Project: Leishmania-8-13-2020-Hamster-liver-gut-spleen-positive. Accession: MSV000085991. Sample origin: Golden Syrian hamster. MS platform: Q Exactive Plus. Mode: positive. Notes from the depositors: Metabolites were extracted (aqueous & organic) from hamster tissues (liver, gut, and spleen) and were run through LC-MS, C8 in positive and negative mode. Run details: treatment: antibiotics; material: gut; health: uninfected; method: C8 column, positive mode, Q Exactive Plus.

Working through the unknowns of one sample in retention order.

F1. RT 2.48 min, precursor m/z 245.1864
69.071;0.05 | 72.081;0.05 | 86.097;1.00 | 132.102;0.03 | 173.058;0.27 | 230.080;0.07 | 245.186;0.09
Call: [M+H]+ of C12H24N2O3; probably H-Leu-Ile-OH, CCC(C)C(NC(=O)C(N)CC(C)C)C(=O)O or a near isomer. (p = 0.71).
Assigned peaks: 245.186 precursor | 86.097 C5H12N+ | 72.081 C4H10N+ | 69.071 C5H9+
Chance of each structure for C12H24N2O3 [M+H]+: H-Leu-Ile-OH, CCC(C)C(NC(=O)C(N)CC(C)C)C(=O)O: 0.05 | Leucylleucine, CC(C)CC(N)C(=O)NC(CC(C)C)C(=O)O: 0.05 | H-Ile-Leu-OH, CCC(C)C(N)C(=O)NC(CC(C)C)C(=O)O: 0.05 | Isoleucylisoleucine, CCC(C)C(N)C(=O)NC(C(=O)O)C(C)CC: 0.04 | something else: 0.81

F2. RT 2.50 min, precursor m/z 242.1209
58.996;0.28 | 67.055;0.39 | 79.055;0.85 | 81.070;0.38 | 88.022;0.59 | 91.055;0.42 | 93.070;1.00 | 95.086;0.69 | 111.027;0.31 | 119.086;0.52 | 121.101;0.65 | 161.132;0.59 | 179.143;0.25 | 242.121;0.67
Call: Formula candidates: C12H20NO2S+ (score 0.79, explains 89%). The first would be C12H19NO2S as [M+H]+. Assuming C12H20NO2S+: fragment formulas: 179.143 C12H19O+, 161.132 C12H17+, 121.101 C9H13+, 119.086 C9H11+, 111.027 C6H7S+, 95.086 C7H11+, 93.070 C7H9+, 91.055 C7H7+, 88.022 C3H6NS+, 81.070 C6H9+, 79.055 C6H7+, 67.055 C5H7+, 58.996 C2H3S+. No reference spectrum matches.

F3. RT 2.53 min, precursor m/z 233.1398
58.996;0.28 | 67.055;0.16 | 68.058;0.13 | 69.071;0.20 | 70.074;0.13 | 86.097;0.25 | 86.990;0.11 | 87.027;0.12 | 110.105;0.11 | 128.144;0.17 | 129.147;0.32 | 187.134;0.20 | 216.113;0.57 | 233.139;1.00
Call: Composition C11H22NO2S+; not identified further. What was isolated is the M+1 isotope of that ion. (p = 0.98)

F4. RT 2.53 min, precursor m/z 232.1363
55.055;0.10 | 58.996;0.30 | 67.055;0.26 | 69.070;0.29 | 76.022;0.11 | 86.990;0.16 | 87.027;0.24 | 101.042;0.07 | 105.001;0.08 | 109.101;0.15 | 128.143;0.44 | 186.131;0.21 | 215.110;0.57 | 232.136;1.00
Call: [M+H]+ of C11H21NO2S, probably 2-heptyl-1,3-thiazolidine-4-carboxylic acid, CCCCCCCC1NC(C(=O)O)CS1. (p = 0.71).
Assigned peaks: 232.136 precursor | 215.110 C11H19O2S+ loss of NH3 | 186.131 C10H20NS+ loss of CH2O2 | 128.143 C8H18N+ | 109.101 C8H13+ | 105.001 C3H5O2S+ | 101.042 C5H9S+ | 87.027 C4H7S+ | 86.990 C3H3OS+ | 76.022 C2H6NS+ | 69.070 C5H9+ | 67.055 C5H7+ | 58.996 C2H3S+ | 55.055 C4H7+
Chance of each structure for C11H21NO2S [M+H]+: 2-heptyl-1,3-thiazolidine-4-carboxylic acid, CCCCCCCC1NC(C(=O)O)CS1: 0.71 | 2-heptan-3-yl-1,3-thiazolidine-4-carboxylic acid, CCCCC(CC)C1NC(C(=O)O)CS1: 0.03 | something else: 0.26

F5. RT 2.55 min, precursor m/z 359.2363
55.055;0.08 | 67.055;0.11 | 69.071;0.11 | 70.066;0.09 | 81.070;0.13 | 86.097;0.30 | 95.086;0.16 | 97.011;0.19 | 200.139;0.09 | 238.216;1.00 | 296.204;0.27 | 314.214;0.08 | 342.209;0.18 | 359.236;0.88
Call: Formula candidates: C18H35N2O3S+ (score 0.70, explains 92%). The first would be C18H34N2O3S as [M+H]+. Assuming C18H35N2O3S+: main product ions: 342.209 C18H32NO3S+, 296.204 C17H30NOS+, 238.216 C15H28NO+, 97.011 C5H5S+, 95.086 C7H11+, 86.097 C5H12N+, 81.070 C6H9+, 70.066 C4H8N+, 69.071 C5H9+, 67.055 C5H7+, 55.055 C4H7+. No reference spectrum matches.

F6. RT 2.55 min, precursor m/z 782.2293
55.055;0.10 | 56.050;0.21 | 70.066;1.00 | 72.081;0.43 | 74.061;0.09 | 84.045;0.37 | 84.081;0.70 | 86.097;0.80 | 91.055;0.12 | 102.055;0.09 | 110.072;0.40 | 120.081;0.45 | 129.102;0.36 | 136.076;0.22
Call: Small ions: 120.081 C8H10N+, 110.072 C5H8N3+, 102.055 C4H8NO2+, 91.055 C7H7+, 86.097 C5H12N+, 84.081 C5H10N+, 84.045 C4H6NO+, 74.061 C3H8NO+, 72.081 C4H10N+, 70.066 C4H8N+, 56.050 C3H6N+, 55.055 C4H7+. Often a marker: 120.081 (phenylalanine immonium), 110.072 (histidine immonium), 84.081 (lysine or pipecolate immonium); isomers are possible. No formula scored well. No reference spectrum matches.

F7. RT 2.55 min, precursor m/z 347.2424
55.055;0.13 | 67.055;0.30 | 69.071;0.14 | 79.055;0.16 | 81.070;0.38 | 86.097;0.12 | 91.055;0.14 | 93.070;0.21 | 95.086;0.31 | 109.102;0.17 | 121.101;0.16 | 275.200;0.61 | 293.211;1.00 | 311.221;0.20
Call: Small ions: 121.101 C9H13+, 109.102 C8H13+, 95.086 C7H11+, 93.070 C7H9+, 91.055 C7H7+, 86.097 C5H12N+, 81.070 C6H9+, 79.055 C6H7+, 69.071 C5H9+, 67.055 C5H7+, 55.055 C4H7+. No formula scored well. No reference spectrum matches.

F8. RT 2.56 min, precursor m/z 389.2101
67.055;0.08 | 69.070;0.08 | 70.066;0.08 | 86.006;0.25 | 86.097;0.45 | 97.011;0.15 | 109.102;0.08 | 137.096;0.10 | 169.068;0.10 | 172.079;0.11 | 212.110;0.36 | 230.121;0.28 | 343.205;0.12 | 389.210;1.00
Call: C18H33N2O5S+; most likely C18H32N2O5S as [M+H]+. No structure assigned. (p = 0.82).
Assigned peaks: 389.210 precursor | 343.205 C17H31N2O3S+ loss of CH2O2 | 230.121 C11H20NO2S+ | 212.110 C11H18NOS+ | 172.079 C8H14NOS+ | 169.068 C9H13OS+ | 137.096 C9H13O+ | 109.102 C8H13+ | 97.011 C5H5S+ | 86.097 C5H12N+ | 86.006 C3H4NS+ | 70.066 C4H8N+ | 69.070 C5H9+ | 67.055 C5H7+

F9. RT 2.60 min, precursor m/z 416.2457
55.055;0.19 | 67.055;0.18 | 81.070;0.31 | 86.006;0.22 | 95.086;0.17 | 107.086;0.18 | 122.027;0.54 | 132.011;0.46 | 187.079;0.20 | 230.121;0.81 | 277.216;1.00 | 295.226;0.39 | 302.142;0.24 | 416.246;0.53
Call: C21H38NO5S+; most likely C21H37NO5S as [M+H]+. No structure assigned. (p = 0.74).
Assigned peaks: 416.246 precursor | 302.142 C14H24NO4S+ | 295.226 C18H31O3+ | 277.216 C18H29O2+ | 230.121 C11H20NO2S+ | 187.079 C9H15O2S+ | 132.011 C4H6NO2S+ | 122.027 C3H8NO2S+ | 107.086 C8H11+ | 95.086 C7H11+ | 86.006 C3H4NS+ | 81.070 C6H9+ | 67.055 C5H7+ | 55.055 C4H7+

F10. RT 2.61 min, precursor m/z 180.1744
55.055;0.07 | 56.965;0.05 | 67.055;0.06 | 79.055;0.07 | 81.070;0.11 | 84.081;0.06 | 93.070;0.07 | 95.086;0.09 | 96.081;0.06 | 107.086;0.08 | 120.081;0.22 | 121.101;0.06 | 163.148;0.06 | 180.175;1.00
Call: Composition C12H22N+; not identified further. May be an in-source fragment. (p = 1.00).
Assigned peaks: 180.175 precursor | 163.148 C12H19+ loss of NH3 | 121.101 C9H13+ loss of C3H9N | 107.086 C8H11+ loss of C4H11N | 96.081 C6H10N+ loss of C6H12 | 95.086 C7H11+ loss of C5H11N | 93.070 C7H9+ loss of C5H13N | 84.081 C5H10N+ loss of C7H12 | 81.070 C6H9+ loss of C6H13N | 79.055 C6H7+ | 67.055 C5H7+ | 55.055 C4H7+

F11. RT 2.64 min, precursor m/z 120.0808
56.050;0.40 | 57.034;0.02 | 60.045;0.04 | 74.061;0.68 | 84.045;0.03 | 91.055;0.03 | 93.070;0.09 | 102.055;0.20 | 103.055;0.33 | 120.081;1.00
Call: Composition C8H10N+; not identified further.

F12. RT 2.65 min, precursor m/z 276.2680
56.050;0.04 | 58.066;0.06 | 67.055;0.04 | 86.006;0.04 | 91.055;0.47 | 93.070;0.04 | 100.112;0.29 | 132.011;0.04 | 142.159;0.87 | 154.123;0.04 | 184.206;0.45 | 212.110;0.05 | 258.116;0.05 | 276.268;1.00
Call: Tentatively Benzyl-tributylammonium, CCCC[N+](CCCC)(CCCC)Cc1ccccc1 (C19H34N, [M]+). (p = 0.57).
Assigned peaks: 276.268 precursor | 184.206 C12H26N+ loss of C7H8 | 142.159 C9H20N+ | 100.112 C6H14N+ | 93.070 C7H9+ | 91.055 C7H7+ | 67.055 C5H7+ | 58.066 C3H8N+ | 56.050 C3H6N+
Chance of each structure for C19H34N [M]+: Benzyl-tributylammonium, CCCC[N+](CCCC)(CCCC)Cc1ccccc1: 0.57 | something else: 0.43

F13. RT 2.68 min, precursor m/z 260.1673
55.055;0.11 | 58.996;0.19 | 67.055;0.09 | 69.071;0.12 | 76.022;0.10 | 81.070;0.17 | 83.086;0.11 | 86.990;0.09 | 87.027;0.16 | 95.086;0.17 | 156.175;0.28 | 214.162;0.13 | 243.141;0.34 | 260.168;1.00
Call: Tentatively 2-nonyl-1,3-thiazolidine-4-carboxylic acid, CCCCCCCCCC1NC(C(=O)O)CS1 (C13H25NO2S, [M+H]+). (p = 0.57).
Assigned peaks: 260.168 precursor | 243.141 C13H23O2S+ loss of NH3 | 214.162 C12H24NS+ loss of CH2O2 | 156.175 C10H22N+ | 95.086 C7H11+ | 87.027 C4H7S+ | 86.990 C3H3OS+ | 83.086 C6H11+ | 81.070 C6H9+ | 76.022 C2H6NS+ | 69.071 C5H9+ | 67.055 C5H7+ | 58.996 C2H3S+ | 55.055 C4H7+
Chance of each structure for C13H25NO2S [M+H]+: 2-nonyl-1,3-thiazolidine-4-carboxylic acid, CCCCCCCCCC1NC(C(=O)O)CS1: 0.57 | something else: 0.43

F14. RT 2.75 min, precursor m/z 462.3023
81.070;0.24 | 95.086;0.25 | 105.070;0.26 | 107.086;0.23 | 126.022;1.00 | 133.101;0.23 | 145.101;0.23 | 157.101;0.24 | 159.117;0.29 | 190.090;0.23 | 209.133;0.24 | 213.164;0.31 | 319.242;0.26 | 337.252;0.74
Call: Formula candidates: C27H44NO3S+ (score 0.86, explains 100%). Assuming C27H44NO3S+: fragment formulas: 337.252 C24H33O+, 319.242 C24H31+, 213.164 C16H21+, 209.133 C16H17+, 190.090 C8H16NO2S+, 159.117 C12H15+, 157.101 C12H13+, 145.101 C11H13+, 133.101 C10H13+, 126.022 C2H8NO3S+, 107.086 C8H11+, 105.070 C8H9+, 95.086 C7H11+, 81.070 C6H9+. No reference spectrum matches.

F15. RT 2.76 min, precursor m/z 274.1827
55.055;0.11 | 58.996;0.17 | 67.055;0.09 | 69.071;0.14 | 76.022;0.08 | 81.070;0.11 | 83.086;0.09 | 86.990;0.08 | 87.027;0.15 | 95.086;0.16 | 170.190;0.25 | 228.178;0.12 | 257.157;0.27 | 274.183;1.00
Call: Tentatively 2-decyl-1,3-thiazolidine-4-carboxylic acid, CCCCCCCCCCC1NC(C(=O)O)CS1 or a related isomer (C14H27NO2S, [M+H]+). (p = 0.59).
Assigned peaks: 274.183 precursor | 257.157 C14H25O2S+ loss of NH3 | 228.178 C13H26NS+ loss of CH2O2 | 170.190 C11H24N+ | 95.086 C7H11+ | 87.027 C4H7S+ | 86.990 C3H3OS+ | 83.086 C6H11+ | 81.070 C6H9+ | 76.022 C2H6NS+ | 69.071 C5H9+ | 67.055 C5H7+ | 58.996 C2H3S+ | 55.055 C4H7+
Chance of each structure for C14H27NO2S [M+H]+: 2-decyl-1,3-thiazolidine-4-carboxylic acid, CCCCCCCCCCC1NC(C(=O)O)CS1: 0.59 | something else: 0.41
